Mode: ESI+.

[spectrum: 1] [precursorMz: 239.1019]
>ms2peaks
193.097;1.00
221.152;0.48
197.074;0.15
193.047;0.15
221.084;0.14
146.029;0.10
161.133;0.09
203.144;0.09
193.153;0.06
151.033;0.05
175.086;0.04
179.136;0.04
Tentative composition C11H15N2O4+. (p = 0.59). Elutes at 949 s.
Chance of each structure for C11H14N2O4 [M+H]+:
  CC(C)C(NC(=O)c1ccc[nH]c1=O)C(=O)O (0.35)
  something else (0.65)
Annotated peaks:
  175.086 C10H11N2O+ (CH2O2 + H2O lost)
  193.097 C10H13N2O2+ (CH2O2 lost)

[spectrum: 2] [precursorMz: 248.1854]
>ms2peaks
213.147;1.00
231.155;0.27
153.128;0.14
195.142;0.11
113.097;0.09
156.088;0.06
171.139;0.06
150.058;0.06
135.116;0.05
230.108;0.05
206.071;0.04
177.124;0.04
Tentative composition C12H26NO4+. Another ion of the same compound would help confirm this. (p = 0.75). Elutes at 949 s.
Annotated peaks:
  113.097 C7H13O+
  135.116 C10H15+
  153.128 C10H17O+ (C2H9NO3 lost)
  171.139 C10H19O2+ (C2H7NO2 lost)
  213.147 C12H21O3+ (H2O + NH3 lost)

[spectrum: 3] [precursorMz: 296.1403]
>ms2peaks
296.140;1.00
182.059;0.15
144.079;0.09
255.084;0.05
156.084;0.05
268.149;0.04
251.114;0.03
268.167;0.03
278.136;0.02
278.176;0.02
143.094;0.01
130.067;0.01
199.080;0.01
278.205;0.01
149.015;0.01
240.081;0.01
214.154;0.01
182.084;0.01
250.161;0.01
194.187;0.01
Tentative composition C17H18N3O2+. This scan alone may not settle the call. Elutes at 949 s.

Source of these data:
Organism: Aspergillus sydowii
MS platform: TripleTOF 5600
Study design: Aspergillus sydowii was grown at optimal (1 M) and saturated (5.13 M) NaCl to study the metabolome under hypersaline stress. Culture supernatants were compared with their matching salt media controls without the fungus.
Strain: EXF-12860
Treatment: 1 M NaCl (optimal)
Material: culture supernatant
Time: 4 days
Method: TripleTOF 5600+ positive, Phenyl-Hexyl nanoLC
Dataset: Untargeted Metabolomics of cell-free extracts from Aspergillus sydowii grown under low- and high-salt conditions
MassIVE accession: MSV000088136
